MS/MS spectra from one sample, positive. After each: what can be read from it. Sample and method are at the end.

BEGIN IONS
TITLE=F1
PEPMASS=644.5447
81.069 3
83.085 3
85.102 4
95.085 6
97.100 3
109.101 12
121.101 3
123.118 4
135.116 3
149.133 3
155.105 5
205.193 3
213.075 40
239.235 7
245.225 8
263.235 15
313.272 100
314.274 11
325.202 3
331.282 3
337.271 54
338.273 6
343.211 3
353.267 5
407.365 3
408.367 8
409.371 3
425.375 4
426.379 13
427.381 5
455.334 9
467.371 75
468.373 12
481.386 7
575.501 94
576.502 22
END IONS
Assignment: Best ion formula, uncertain: C37H74NO7+. Retention time: 17.4 min.

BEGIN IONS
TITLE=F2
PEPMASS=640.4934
81.069 10 C6H9+
95.086 24 C7H11+
107.084 12 C8H11+
109.100 28 C8H13+
123.116 11
135.116 16
137.132 14 C10H17+
147.114 21
149.132 23
159.119 12
161.133 12
163.147 18
171.115 10 C13H15+
175.147 13 C13H19+
189.160 16
191.177 52
197.081 18 C10H13O4+
201.163 17 C15H21+
203.178 53
205.194 40 C15H25+
215.088 11 C17H11+
215.180 19 C16H23+
217.195 28 C16H25+
219.210 12 C16H27+
229.194 10 C17H25+
243.210 10 C18H27+
247.249 11
405.351 11 C30H45+
407.364 62 C30H47+
409.383 42 C30H49+
410.383 19
423.358 93 C30H47O+
424.362 16
425.371 100
426.377 13
455.347 14 C30H47O3+
END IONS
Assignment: C40H66NO5+; most likely C40H62O5 as [M+NH4]+. No structure assigned. Retention time: 17.5 min.

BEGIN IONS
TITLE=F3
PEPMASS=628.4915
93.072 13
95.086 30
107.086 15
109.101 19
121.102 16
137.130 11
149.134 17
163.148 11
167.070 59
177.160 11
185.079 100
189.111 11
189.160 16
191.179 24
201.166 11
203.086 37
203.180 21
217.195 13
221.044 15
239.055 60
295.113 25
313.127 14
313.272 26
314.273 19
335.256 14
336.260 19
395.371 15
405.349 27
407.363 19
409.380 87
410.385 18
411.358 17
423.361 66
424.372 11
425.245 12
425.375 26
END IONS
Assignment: Not annotated. Retention time: 17.2 min.

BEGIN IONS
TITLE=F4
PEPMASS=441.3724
81.071 5 C6H9+
95.086 12 C7H11+
107.085 10 C8H11+
109.100 12 C8H13+
119.085 7 C9H11+
121.101 15
123.115 8
133.101 8 C10H13+
135.115 16
137.132 7 C10H17+
145.099 5
147.116 13 C11H15+
149.132 12
159.116 7 C12H15+
161.133 14
163.146 6
173.132 8 C13H17+
175.147 6 C13H19+
177.161 6 C13H21+
187.148 7 C14H19+
189.162 11
191.178 23
199.147 5 C15H19+
201.163 10 C15H21+
203.179 27
205.193 16 C15H25+
217.194 15 C16H25+
243.208 7 C18H27+
299.269 8 C22H35+
325.287 25 C24H37+
337.285 8 C25H37+
405.350 6 C30H45+ (2 H2O lost)
407.365 29
423.360 25 C30H47O+ (H2O lost)
424.363 13
441.371 100 precursor
END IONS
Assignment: Composition C30H49O2+; not identified further. Retention time: 16.9 min.

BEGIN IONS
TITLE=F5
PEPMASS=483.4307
123.117 3
135.114 3
177.164 16 C13H21+
189.165 7
191.179 6
195.172 9 C13H23O+
203.177 6
205.191 3
217.193 4
219.206 3
283.244 2
297.249 3
405.363 3
407.364 39 C30H47+ (C2H8N2O lost)
408.366 8
423.361 8 C30H47O+ (C2H8N2 lost)
425.377 100 C30H49O+ (C2H6N2 lost)
425.443 3
426.380 20
442.401 15 C30H52NO+ (C2H3N lost)
443.394 2
443.423 2
465.375 2
465.392 3
END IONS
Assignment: Best ion formula, uncertain: C32H55N2O+. Retention time: 17.3 min.

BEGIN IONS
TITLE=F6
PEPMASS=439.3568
81.069 7 C6H9+
91.053 7 C7H7+
95.084 25 C7H11+
107.084 15 C8H11+
109.100 31 C8H13+
121.101 16
133.101 15 C10H13+
135.115 15
147.116 24 C11H15+
149.131 24
161.139 11
163.150 9
173.134 14 C13H17+
175.149 12 C13H19+
177.161 53
185.134 8 C14H17+
187.147 19 C14H19+
189.162 35
191.177 37
201.165 18 C15H21+
203.179 66
215.182 14
217.190 16
257.222 12
283.242 8 C21H31+
295.243 9 C22H31+
297.253 16
323.268 9
337.284 10
407.367 75
421.340 20
422.353 8
423.356 28
423.416 16
425.376 39
439.359 100 precursor
END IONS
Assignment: Composition C30H47O2+; not identified further. Likely class: Prenol lipids. Retention time: 17.3 min.

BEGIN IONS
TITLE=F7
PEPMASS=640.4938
95.086 13 C7H11+
109.101 16 C8H13+
121.100 6
123.115 10
133.100 6 C10H13+
135.118 15
137.132 13 C10H17+
145.103 7
147.117 8 C11H15+
149.132 12
163.147 9
173.131 9 C13H17+
189.163 14
191.178 15
201.163 13 C15H21+
203.180 25
205.195 11 C15H25+
215.180 11 C16H23+
217.193 9 C16H25+
229.192 6 C17H25+
267.211 9 C20H27+
323.270 18 C24H35+
403.337 11
405.349 100 C30H45+
406.351 16
407.363 20 C30H47+
409.383 11 C30H49+
421.342 12 C30H45O+
423.356 39 C30H47O+
425.377 37 C30H49O+
426.375 7 C29H48NO+
439.355 10 C30H47O2+
440.357 8
441.374 10 C30H49O2+
605.452 32 C40H61O4+ (H2O + NH3 lost)
606.460 7
END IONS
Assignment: C40H66NO5+; most likely C40H62O5 as [M+NH4]+. No structure assigned. Retention time: 17.1 min.

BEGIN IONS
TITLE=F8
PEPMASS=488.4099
95.088 10
109.103 12
123.116 18
135.117 7
137.133 12 C10H17+
149.132 8
161.131 7
187.148 19 C14H19+
189.162 30
190.168 5
191.177 5
193.196 4 C14H25+
201.170 4
203.183 8
205.196 29 C15H25+
215.174 7
217.198 9
219.209 14 C16H27+
235.168 47 C15H23O2+
236.167 9
245.225 5 C18H29+
273.257 5 C20H33+
297.263 5
313.285 5 C23H37+
407.363 63 C30H47+ (CH7NO3 lost)
408.371 10
411.362 9 C29H47O+ (C2H7NO2 lost)
425.375 82 C30H49O+ (CH5NO2 lost)
425.418 12
429.369 6 C29H49O2+ (C2H5NO lost)
439.378 5
453.370 26 C31H49O2+ (H2O + NH3 lost)
454.378 7
471.378 44 C31H51O3+ (NH3 lost)
472.386 10
488.407 100 precursor
END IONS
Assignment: Best ion formula, uncertain: C31H54NO3+. Retention time: 16.9 min.

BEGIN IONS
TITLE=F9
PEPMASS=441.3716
81.069 3 C6H9+
95.086 9 C7H11+
109.101 7 C8H13+
121.100 10
123.116 6
133.103 7 C10H13+
135.116 10
147.117 8 C11H15+
149.131 10
161.132 8
163.145 6
173.131 4 C13H17+
175.147 8 C13H19+
177.162 8 C13H21+
189.163 7
191.177 19
201.162 8 C15H21+
203.179 26
205.196 14 C15H25+
215.178 4 C16H23+
217.194 11 C16H25+
219.168 4
231.208 4 C17H27+
257.223 3 C19H29+
297.254 4 C22H33+
325.283 5
339.300 4 C25H39+
405.353 4 C30H45+ (2 H2O lost)
407.366 24
407.424 4
423.361 17 C30H47O+ (H2O lost)
423.414 9
424.365 5
425.378 50
425.426 5
441.371 100 precursor
END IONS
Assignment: Composition C30H49O2+; not identified further. Retention time: 17.4 min.

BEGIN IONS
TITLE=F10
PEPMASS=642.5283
81.070 5 C6H9+
93.069 5 C7H9+
95.086 13 C7H11+
109.101 15 C8H13+
121.100 9
123.116 6
135.116 7
147.117 6 C11H15+
149.131 10
159.115 5 C12H15+
161.131 7
163.147 15
177.163 8 C13H21+
189.163 6
191.178 6
203.176 8
239.234 8 C16H31O+
243.209 21 C18H27+
261.220 49 C18H29O+
262.223 5
277.215 12 C18H29O2+
311.254 8 C19H35O3+
313.271 100 C19H37O3+
314.273 10
325.288 5 C24H37+
335.256 59 C21H35O3+
336.257 5
337.272 7 C21H37O3+
351.250 16 C21H35O4+
407.365 20
425.375 14
465.348 5
467.370 57 C28H51O5+
468.377 8
573.487 27
591.495 14
END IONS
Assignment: C37H72NO7+; most likely C37H68O7 as [M+NH4]+. No structure assigned. A better scan would help confirm this. Retention time: 17.0 min.

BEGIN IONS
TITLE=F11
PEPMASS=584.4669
95.085 6 C7H11+
109.101 6 C8H13+
123.117 8
135.115 3
137.131 13 C10H17+
149.131 5
151.147 3
159.065 3
163.146 6
176.091 3
179.179 2
189.164 2
191.177 6
193.192 3
203.180 8
205.193 5 C15H25+
215.178 4
217.190 3
231.209 4 C17H27+
245.225 4
257.223 4
259.241 14 C19H31+
271.240 7 C20H31+
285.258 2
395.363 4 C29H47+
407.363 4
409.382 100 C30H49+
410.384 17
423.357 2
584.465 11 precursor
END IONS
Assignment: C37H62NO4+; most likely C37H58O4 as [M+NH4]+. No structure assigned. Likely class: Prenol lipids. Retention time: 17.3 min.

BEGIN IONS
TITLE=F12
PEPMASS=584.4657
81.071 3
95.084 9 C7H11+
109.102 5 C8H13+
121.102 3
123.116 3
135.114 4
137.132 18 C10H17+
149.131 8
151.147 3
159.066 2
163.150 6
175.145 3
176.089 5
177.164 5 C13H21+
179.178 5 C13H23+
191.179 4
193.192 6 C14H25+
203.178 7
205.194 4
215.178 3
219.211 3
229.189 2
231.206 2
245.230 3
257.224 6 C19H29+
259.240 10 C19H31+
271.244 6 C20H31+
285.256 5 C21H33+
395.364 21 C29H47+
409.380 100 C30H49+
410.384 16
584.458 10
END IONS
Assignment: C37H62NO4+; most likely C37H58O4 as [M+NH4]+. No structure assigned. Likely class: Prenol lipids. Retention time: 17.4 min.

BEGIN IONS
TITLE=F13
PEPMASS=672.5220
93.068 20
95.084 32
105.070 20 C8H9+
107.085 41
109.101 55 C8H13+
119.085 19 C9H11+
123.116 28
133.101 40 C10H13+
135.117 42
145.100 17
147.117 50 C11H15+
149.131 41
159.114 16
161.129 41
163.147 28
173.133 19 C13H17+
175.149 51 C13H19+
177.161 54
187.144 47
189.162 24
191.179 30
197.117 19 C11H17O3+
201.162 40
203.174 100
217.194 49
229.194 16
243.210 23
299.271 28
325.282 27
407.366 22
409.386 24 C30H49+
421.377 23
423.349 17 C26H47O4+
437.377 19 C29H50NaO+
441.372 53
455.383 86
END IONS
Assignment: Best ion formula, uncertain: C39H71NNaO6+. Another ion of the same compound would help confirm this. Retention time: 17.3 min.

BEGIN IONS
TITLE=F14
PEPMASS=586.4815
81.070 3
95.083 6
109.100 6 C8H13+
121.100 3
123.116 5
127.075 2
135.114 2
137.133 15 C10H17+
143.069 13 C7H11O3+
149.132 6
151.150 3
161.079 11 C7H13O4+
163.149 5
177.165 2
179.178 2
191.179 6
193.194 5 C14H25+
203.177 5
205.195 6 C15H25+
217.196 3
219.209 8 C16H27+
231.211 4 C17H27+
257.220 3
259.240 9 C19H31+
271.239 4 C20H31+
285.254 3
409.381 100 C30H49+
410.386 20
END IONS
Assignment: Tentatively C=C(C)C1CCC2(C)CCC3(C)C(CCC4C5(C)CCC(OC(=O)CC(C)(C)CC(=O)O)C(C)(C)C5CCC43C)C12 or a related isomer (C37H60O4, [M+NH4]+). Likely class: Prenol lipids. Retention time: 17.4 min.
Candidates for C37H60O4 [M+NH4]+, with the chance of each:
- C=C(C)C1CCC2(C)CCC3(C)C(CCC4C5(C)CCC(OC(=O)CC(C)(C)CC(=O)O)C(C)(C)C5CCC43C)C12 0.27
- something else 0.73

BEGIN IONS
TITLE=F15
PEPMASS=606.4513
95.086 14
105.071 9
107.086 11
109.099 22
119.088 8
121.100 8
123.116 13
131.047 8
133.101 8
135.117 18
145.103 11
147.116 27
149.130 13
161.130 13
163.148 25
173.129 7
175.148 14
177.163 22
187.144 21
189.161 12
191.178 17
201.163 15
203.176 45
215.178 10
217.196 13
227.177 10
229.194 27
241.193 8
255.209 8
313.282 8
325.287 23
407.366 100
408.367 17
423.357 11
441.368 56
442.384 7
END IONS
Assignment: Unassigned. Retention time: 17.0 min.

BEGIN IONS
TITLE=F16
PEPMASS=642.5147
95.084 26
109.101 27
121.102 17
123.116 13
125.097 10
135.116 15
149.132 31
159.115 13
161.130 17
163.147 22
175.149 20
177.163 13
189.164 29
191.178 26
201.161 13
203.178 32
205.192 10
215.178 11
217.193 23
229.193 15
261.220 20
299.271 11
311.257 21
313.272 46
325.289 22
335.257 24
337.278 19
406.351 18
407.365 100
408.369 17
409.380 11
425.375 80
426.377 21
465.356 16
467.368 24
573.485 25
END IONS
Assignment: Ranked ion formulas (unconfirmed): C40H68NO5+ (score 0.13, explains 100%). Retention time: 17.1 min.

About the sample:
Source given for the study: eudicotyledons
Instrument: Maxis II q-TOF
Preparation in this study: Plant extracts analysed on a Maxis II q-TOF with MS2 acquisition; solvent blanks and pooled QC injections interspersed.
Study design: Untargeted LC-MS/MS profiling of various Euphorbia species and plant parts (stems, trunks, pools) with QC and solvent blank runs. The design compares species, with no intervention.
Project: Various plant parts
